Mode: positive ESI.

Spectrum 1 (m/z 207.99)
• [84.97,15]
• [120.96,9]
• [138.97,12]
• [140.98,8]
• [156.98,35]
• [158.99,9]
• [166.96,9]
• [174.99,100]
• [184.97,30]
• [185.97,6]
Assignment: Reads as inorganic or metal-containing ion. This scan alone may not settle the call. Retention time: 2.5 min.

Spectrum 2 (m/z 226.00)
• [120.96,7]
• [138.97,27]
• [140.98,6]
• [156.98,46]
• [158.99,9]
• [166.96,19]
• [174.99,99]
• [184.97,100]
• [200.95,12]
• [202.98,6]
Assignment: Reads as inorganic or metal-containing ion. This scan alone may not settle the call. Retention time: 2.6 min.

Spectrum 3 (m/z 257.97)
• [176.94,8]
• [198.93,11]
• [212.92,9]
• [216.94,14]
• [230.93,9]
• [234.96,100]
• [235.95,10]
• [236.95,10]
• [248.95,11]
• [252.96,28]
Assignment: Reads as inorganic or metal-containing ion. This scan alone may not settle the call. Retention time: 2.3 min.

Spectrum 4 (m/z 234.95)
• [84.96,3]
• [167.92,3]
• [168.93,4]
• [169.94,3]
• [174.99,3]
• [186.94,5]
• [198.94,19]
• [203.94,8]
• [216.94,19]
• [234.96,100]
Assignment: Reads as inorganic or metal-containing ion. This scan alone may not settle the call. Retention time: 2.1 min.

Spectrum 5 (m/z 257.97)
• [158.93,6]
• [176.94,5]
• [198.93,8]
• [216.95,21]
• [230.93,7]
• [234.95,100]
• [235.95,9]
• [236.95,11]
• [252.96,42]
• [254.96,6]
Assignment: Reads as inorganic or metal-containing ion. This scan alone may not settle the call. Retention time: 3.3 min.

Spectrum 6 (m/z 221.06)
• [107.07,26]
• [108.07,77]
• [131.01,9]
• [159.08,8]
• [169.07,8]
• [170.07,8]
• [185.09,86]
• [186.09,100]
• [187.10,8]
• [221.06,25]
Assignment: Best ion formula, uncertain: C9H15Cl2N2+. This scan alone may not settle the call. Retention time: 1.8 min.

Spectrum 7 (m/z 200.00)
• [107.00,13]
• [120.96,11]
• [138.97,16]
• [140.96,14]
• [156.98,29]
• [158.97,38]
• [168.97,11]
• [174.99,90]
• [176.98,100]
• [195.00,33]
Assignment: Reads as inorganic or metal-containing ion. This scan alone may not settle the call. Retention time: 3.4 min.

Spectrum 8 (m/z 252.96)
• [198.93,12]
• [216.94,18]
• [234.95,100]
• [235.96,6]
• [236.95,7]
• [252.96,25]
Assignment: Reads as inorganic or metal-containing ion. This scan alone may not settle the call. Retention time: 1.6 min.

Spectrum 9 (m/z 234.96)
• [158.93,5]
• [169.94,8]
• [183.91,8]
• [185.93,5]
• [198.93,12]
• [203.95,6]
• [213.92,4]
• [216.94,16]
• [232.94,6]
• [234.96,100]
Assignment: Reads as inorganic or metal-containing ion. This scan alone may not settle the call. Retention time: 3.2 min.

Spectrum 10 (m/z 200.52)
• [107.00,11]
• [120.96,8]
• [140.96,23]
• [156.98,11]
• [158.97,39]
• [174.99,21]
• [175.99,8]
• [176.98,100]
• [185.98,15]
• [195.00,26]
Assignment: Reads as inorganic or metal-containing ion. This scan alone may not settle the call. Retention time: 3.4 min.

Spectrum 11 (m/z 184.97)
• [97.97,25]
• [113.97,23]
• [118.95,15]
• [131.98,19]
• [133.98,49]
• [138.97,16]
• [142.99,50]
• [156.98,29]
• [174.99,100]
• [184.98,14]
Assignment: Reads as inorganic or metal-containing ion. This scan alone may not settle the call. Retention time: 1.9 min.

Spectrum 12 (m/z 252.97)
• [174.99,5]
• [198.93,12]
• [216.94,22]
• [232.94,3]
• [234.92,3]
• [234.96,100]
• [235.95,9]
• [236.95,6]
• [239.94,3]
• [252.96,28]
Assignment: Reads as inorganic or metal-containing ion. This scan alone may not settle the call. Retention time: 2.7 min.

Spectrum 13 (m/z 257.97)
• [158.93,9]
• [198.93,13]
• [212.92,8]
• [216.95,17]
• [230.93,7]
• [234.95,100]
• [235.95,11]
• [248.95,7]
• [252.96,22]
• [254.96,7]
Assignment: Reads as inorganic or metal-containing ion. This scan alone may not settle the call. Retention time: 2.8 min.

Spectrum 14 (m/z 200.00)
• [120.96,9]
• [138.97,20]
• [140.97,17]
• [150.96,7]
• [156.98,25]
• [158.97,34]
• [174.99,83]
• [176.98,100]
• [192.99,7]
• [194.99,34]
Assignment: Reads as inorganic or metal-containing ion. This scan alone may not settle the call. Retention time: 1.6 min.

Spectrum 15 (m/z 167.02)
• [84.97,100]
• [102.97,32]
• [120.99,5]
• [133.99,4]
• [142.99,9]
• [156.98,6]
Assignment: Reads as inorganic or metal-containing ion. This scan alone may not settle the call. Retention time: 3.4 min.

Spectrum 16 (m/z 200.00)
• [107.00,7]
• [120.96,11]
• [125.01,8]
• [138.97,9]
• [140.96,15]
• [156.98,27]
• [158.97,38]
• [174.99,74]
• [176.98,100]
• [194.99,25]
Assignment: Reads as inorganic or metal-containing ion. This scan alone may not settle the call. Retention time: 2.7 min.

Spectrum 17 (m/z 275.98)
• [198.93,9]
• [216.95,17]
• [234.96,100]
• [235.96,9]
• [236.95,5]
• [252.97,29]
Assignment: Reads as inorganic or metal-containing ion. This scan alone may not settle the call. Retention time: 3.5 min.

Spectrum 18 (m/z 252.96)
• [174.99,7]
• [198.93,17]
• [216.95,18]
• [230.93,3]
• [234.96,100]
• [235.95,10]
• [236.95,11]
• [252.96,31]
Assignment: Reads as inorganic or metal-containing ion. This scan alone may not settle the call. Retention time: 2.2 min.

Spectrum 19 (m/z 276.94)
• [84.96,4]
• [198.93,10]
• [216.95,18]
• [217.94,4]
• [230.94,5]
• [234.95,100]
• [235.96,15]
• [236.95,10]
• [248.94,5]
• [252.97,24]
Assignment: Reads as inorganic or metal-containing ion. This scan alone may not settle the call. Retention time: 1.9 min.

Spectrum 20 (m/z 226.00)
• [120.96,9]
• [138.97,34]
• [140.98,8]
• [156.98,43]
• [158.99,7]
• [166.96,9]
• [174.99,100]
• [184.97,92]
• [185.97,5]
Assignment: Reads as inorganic or metal-containing ion. This scan alone may not settle the call. Retention time: 3.2 min.

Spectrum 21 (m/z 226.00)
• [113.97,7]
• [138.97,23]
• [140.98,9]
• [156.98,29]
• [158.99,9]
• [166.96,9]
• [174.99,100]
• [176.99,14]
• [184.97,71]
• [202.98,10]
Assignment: Reads as inorganic or metal-containing ion. This scan alone may not settle the call. Retention time: 1.6 min.

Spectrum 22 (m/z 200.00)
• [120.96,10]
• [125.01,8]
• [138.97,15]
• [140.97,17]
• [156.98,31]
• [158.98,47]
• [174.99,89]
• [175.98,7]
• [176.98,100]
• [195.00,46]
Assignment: Reads as inorganic or metal-containing ion. This scan alone may not settle the call. Retention time: 2.2 min.

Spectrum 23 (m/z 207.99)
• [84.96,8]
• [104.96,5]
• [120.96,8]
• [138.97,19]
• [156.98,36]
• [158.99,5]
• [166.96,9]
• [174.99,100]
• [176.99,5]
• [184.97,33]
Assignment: Reads as inorganic or metal-containing ion. This scan alone may not settle the call. Retention time: 3.5 min.

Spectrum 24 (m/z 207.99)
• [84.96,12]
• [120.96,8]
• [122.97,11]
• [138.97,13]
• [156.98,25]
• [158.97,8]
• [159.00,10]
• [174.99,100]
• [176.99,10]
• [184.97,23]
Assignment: Reads as inorganic or metal-containing ion. This scan alone may not settle the call. Retention time: 1.4 min.

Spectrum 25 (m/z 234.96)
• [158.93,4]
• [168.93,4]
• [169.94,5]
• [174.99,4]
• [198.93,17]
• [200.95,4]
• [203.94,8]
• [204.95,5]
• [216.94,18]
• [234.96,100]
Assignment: Reads as inorganic or metal-containing ion. This scan alone may not settle the call. Retention time: 1.6 min.

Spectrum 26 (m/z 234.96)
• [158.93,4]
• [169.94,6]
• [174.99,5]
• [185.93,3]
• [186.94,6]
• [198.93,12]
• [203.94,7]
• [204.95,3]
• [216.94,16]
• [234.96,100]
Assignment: Reads as inorganic or metal-containing ion. This scan alone may not settle the call. Retention time: 2.6 min.

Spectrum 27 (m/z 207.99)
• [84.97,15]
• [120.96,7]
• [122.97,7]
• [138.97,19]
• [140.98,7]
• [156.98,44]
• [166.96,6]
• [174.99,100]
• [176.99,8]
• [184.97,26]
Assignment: Reads as inorganic or metal-containing ion. This scan alone may not settle the call. Retention time: 3.0 min.

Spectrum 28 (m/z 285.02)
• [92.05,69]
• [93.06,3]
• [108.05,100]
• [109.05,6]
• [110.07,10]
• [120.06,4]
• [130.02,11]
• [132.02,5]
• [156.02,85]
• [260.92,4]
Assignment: Best ion formula, uncertain: C10H10ClN4O2S+. This scan alone may not settle the call. Retention time: 3.4 min.

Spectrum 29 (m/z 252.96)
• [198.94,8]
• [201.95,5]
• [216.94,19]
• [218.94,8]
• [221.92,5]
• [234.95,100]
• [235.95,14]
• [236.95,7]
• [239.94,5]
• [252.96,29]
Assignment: Reads as inorganic or metal-containing ion. This scan alone may not settle the call. Retention time: 3.3 min.

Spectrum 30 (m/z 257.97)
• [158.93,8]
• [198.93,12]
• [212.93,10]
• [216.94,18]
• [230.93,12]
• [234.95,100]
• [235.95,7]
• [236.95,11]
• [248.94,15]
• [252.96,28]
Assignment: Reads as inorganic or metal-containing ion. This scan alone may not settle the call. Retention time: 1.7 min.

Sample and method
MS platform: impact
Sample: run type: blank; method: LC-MS C18 positive ESI, maXis Impact
Tags: Chagas, fecal, Trypanosoma cruzi
Accession: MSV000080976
